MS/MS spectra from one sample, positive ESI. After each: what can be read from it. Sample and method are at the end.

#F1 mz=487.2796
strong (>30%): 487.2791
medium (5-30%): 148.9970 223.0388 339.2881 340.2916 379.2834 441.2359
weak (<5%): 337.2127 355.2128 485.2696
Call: Likely formula C23H45O7P ([M+Na]+, ion C23H45NaO7P+). Retention time: 8.1 min.

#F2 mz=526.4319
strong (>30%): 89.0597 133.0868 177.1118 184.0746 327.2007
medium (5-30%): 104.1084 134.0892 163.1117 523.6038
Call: Low-mass fragments fit 163.1117 C11H15O+, 89.0597 C4H9O2+. Possible markers: 89.0597 (polyethylene glycol unit). Retention time: 8.2 min.

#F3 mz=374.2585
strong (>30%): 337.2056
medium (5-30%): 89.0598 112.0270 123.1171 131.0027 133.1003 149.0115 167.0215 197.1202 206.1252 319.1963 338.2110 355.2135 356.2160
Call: Low-mass fragments fit 123.1171 C9H15+, 89.0598 C4H9O2+. Retention time: 8.2 min.

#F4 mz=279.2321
strong (>30%): 81.0702 [C6H9+] 95.0853 [C7H11+] 109.1007 [C8H13+]
medium (5-30%): 67.0554 79.0545 [C6H7+] 93.0697 [C7H9+] 121.0991 123.1165 [C9H15+] 131.0853 [C10H11+] 133.1005 [C10H13+] 135.1183 137.1329 [C10H17+] 149.1321 [C11H17+] 279.2297 [C18H31O2+ precursor]
Call: Probably FA 18:3, C18H30O2, as [M+H]+. Confidence 0.81. Retention time: 8.2 min.

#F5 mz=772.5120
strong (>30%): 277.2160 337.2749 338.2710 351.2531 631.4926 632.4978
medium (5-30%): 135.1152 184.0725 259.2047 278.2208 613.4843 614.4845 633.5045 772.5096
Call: Neutral losses: C2H8NO4P to 631.4926. Retention time: 8.4 min.

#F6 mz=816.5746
strong (>30%): 184.0734 [C5H15NO4P+]
medium (5-30%): 185.0768 816.5754 [C44H83NO10P+ precursor]
Call: Probably PC 36:3;O2, C44H82NO10P, as [M+H]+. Confidence 0.82. Retention time: 8.7 min.

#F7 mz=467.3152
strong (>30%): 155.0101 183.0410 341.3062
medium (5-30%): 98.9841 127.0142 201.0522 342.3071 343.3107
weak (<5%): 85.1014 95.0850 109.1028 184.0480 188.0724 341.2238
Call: Likely formula C23H47O7P ([M+H]+, ion C23H48O7P+). Retention time: 8.7 min.

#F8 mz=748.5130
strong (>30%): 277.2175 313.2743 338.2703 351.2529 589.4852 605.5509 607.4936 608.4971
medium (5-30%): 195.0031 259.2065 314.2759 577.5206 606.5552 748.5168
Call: Ion formula probably C39H75NO10P+. Retention time: 8.8 min.

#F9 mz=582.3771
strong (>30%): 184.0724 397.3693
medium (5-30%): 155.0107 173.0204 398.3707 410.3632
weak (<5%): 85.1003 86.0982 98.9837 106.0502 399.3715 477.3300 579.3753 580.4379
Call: Ion formula C28H57NO9P+; adduct and structure open. Retention time: 9.0 min.

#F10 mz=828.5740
strong (>30%): 184.0733 [C5H15NO4P+]
medium (5-30%): 185.0767 828.5747 [C45H83NO10P+ precursor]
Call: Ion formula probably C45H83NO10P+. Confidence 0.53. Retention time: 9.0 min.

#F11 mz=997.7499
strong (>30%): 191.1794 [C14H23+] 439.3576 [C30H47O2+] 440.3611
medium (5-30%): 192.1830 203.1797 [C15H23+] 205.1952 [C15H25+] 247.1678 249.1852 [C16H25O2+] 393.3524 [C29H45+] 441.3643 453.3741
weak (<5%): 189.1637 [C14H21+] 235.1682 250.1898
Call: Likely formula C32H50O4 ([2M+H]+, ion C64H101O8+). This ion alone may not settle the call. Confidence 0.81. Retention time: 9.2 min.

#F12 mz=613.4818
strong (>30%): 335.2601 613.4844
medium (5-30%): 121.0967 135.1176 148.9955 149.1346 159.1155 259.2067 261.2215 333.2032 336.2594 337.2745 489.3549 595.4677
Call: Ion formula C39H65O5+; adduct and structure open. This scan alone may not settle the call. Retention time: 9.3 min.

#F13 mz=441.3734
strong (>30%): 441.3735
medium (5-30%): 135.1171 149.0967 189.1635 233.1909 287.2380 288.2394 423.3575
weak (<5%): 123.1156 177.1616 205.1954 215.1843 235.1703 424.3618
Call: Ion formula probably C30H49O2+. This spectrum alone may not be enough to confirm it. Retention time: 9.5 min.

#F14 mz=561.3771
strong (>30%): 561.3760 [C31H54NaO7+ precursor]
medium (5-30%): 249.1103 [C12H18NaO4+] 250.1126 305.1351 [C15H22NaO5+] 402.3479 425.3983 [C27H53O3+]
weak (<5%): 109.1028 137.0582 [C6H10NaO2+] 138.0689 257.2542 306.1355 313.2718 394.4037 403.3549 [C25H48NaO2+]
Call: Ion formula probably C31H54NaO7+. This ion alone may not settle the call. Confidence 0.59. Retention time: 9.5 min.

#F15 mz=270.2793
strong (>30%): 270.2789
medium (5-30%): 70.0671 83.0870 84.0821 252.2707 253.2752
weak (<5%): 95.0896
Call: Ion formula C17H36NO+; adduct and structure open. This scan alone may not settle the call. Retention time: 9.5 min.

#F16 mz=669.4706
strong (>30%): 669.4698 [C39H66NaO7+ precursor]
medium (5-30%): 335.2195 [C18H32NaO4+] 391.2462 [C21H36NaO5+]
weak (<5%): 336.2231 392.2478
Call: Ion formula probably C39H66NaO7+. Retention time: 9.5 min.

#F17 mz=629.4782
strong (>30%): 93.0709 95.0852 [C7H11+] 121.1014 [C9H13+] 135.1175 [C10H15+] 147.1153 149.1322 [C11H17+] 259.2052 [C18H27O+] 277.2177 335.2576 [C21H35O3+] 351.2509 629.4783 [C39H65O6+ precursor]
medium (5-30%): 107.0855 [C8H11+] 133.0998 261.2223
Call: Likely formula C39H64O6 ([M+H]+, ion C39H65O6+). Confidence 0.92. Retention time: 9.5 min.

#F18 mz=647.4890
strong (>30%): 277.2166 [C18H29O2+] 335.2585 [C21H35O3+] 351.2540
medium (5-30%): 95.0863 [C7H11+] 107.0854 [C8H11+] 109.1007 [C8H13+] 121.1006 [C9H13+] 135.1161 [C10H15+] 147.1156 259.2048 [C18H27O+] 261.2212 [C18H29O+] 336.2624 611.4657 [C39H63O5+] 629.4783 [C39H65O6+]
Call: Ion formula probably C39H67O7+. Retention time: 9.5 min.

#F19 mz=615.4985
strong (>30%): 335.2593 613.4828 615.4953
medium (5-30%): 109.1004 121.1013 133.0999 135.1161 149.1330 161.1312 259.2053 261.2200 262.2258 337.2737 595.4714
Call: Ion formula C39H67O5+; adduct and structure open. Retention time: 9.6 min.

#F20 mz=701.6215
strong (>30%): 384.3265 [C26H42NO+] 385.3313 401.3536 [C26H45N2O+] 601.5177 [C39H69O4+] 603.5349 [C39H71O4+]
medium (5-30%): 184.0757 [C12H10NO+] 263.2375 [C18H31O+] 355.2991 [C25H39O+] 402.3563 600.5078 602.5203 604.5356 665.6017 666.6014
Call: Ion formula probably C44H81N2O4+. Confidence 0.67. Retention time: 9.6 min.
Structure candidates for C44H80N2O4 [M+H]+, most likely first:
- CCCCCCC(O)CCCCCCCCCCC(=O)NCc1cccc(CNC(=O)CCCCCCCCCCC(O)CCCCCC)c1 0.15
- CCCCCCC(O)CCCCCCCCCCC(=O)NCc1ccc(CNC(=O)CCCCCCCCCCC(O)CCCCCC)cc1 0.09
- CCCC(O)CCCCCCCCCCCCCC(=O)NCc1cccc(CNC(=O)CCCCCCCCCCCCCC(O)CCC)c1 0.04
- CCC(O)CCCCCCCCCCCCCCC(=O)NCc1cccc(CNC(=O)CCCCCCCCCCCCCCC(O)CC)c1 0.03
- CCCC(O)CCCCCCCCCCCCCC(=O)NCc1ccc(CNC(=O)CCCCCCCCCCCCCC(O)CCC)cc1 0.03
- other 0.66

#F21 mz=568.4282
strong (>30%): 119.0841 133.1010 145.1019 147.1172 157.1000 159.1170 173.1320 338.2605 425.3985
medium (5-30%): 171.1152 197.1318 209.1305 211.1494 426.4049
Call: Low-mass fragments fit 173.1320 C13H17+, 159.1170 C12H15+, 147.1172 C11H15+, 133.1010 C10H13+. Retention time: 9.7 min.

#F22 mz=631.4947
strong (>30%): 95.0858 [C7H11+] 107.0859 [C8H11+] 121.1014 [C9H13+] 133.1014 [C10H13+] 135.1171 [C10H15+] 147.1173 [C11H15+] 259.2047 [C18H27O+] 263.2370 [C18H31O+] 277.2154 [C18H29O2+] 337.2752 351.2529 [C21H35O4+] 631.4938 [C39H67O6+ precursor]
medium (5-30%): 109.1011 [C8H13+] 613.4852
Call: Ion formula C39H67O6+; adduct and structure open. Confidence 0.96. Retention time: 9.8 min.

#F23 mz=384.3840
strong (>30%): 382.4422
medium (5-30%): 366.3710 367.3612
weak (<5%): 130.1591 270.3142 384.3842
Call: Ion formula C24H50NO2+; adduct and structure open. Some main peaks are unassigned, so the spectrum may be mixed. Retention time: 10.0 min.

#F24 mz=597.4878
strong (>30%): 597.4880 [C39H65O4+ precursor]
medium (5-30%): 81.0702 [C6H9+] 93.0701 [C7H9+] 95.0863 [C7H11+] 107.0850 [C8H11+] 109.1013 [C8H13+] 121.1016 [C9H13+] 123.1169 [C9H15+] 131.0856 [C10H11+] 133.1022 135.1157 147.1167 [C11H15+] 161.1324 [C12H17+] 263.2367 [C18H31O+]
Call: Ion formula C39H65O4+; adduct and structure open. Confidence 0.99. Retention time: 10.1 min.

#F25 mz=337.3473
strong (>30%): 81.0708 [C6H9+] 85.1012 [C6H13+] 95.0855 [C7H11+] 109.1008 [C8H13+] 337.3463 [C23H45O+ precursor]
medium (5-30%): 83.0851 [C6H11+] 88.0751 96.0888 97.1001 123.1120 135.1148 137.1283 267.2677 [C18H35O+] 319.3288
Call: Ion formula probably C23H45O+. Confidence 0.59. Retention time: 10.1 min.

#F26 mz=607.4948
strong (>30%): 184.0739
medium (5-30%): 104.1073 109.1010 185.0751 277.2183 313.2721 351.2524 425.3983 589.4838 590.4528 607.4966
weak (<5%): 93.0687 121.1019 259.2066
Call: Low-mass fragments fit 109.1010 C8H13+, 104.1073 C5H14NO+. Possible markers: 104.1073 (choline). Formula candidates: C38H63N4O2+ (52% of fragment height). Retention time: 10.1 min.

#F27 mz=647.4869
strong (>30%): 647.4860 [C37H68NaO7+ precursor]
medium (5-30%): 335.2195 [C18H32NaO4+] 391.2458 [C21H36NaO5+]
weak (<5%): 313.2737 [C19H37O3+] 336.2227 389.2317 392.2500 645.4703
Call: Likely formula C37H68O7 ([M+Na]+, ion C37H68NaO7+). Confidence 0.73. Retention time: 10.2 min.

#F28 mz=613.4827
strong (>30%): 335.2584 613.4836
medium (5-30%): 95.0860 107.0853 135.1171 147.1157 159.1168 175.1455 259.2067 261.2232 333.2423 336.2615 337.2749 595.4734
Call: Likely formula C39H64O5 ([M+H]+, ion C39H65O5+). Retention time: 10.2 min.

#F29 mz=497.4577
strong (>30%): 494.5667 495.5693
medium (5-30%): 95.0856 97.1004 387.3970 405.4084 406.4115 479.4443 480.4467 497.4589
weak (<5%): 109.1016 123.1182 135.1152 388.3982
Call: Ion formula probably C31H61O4+. This ion alone may not settle the call. Some main peaks are unassigned, so the spectrum may be mixed. Retention time: 10.2 min.

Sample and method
Source given for the study: food metagenome
Mass spectrometer: maXis
Preparation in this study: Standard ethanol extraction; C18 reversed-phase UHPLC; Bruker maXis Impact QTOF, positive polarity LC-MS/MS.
This injection: material: adzuki bean; extract: ethanol; method: C18 RP-UHPLC, positive mode, maXis Impact
Dataset: GFOP - Food - Plate11 grain nut
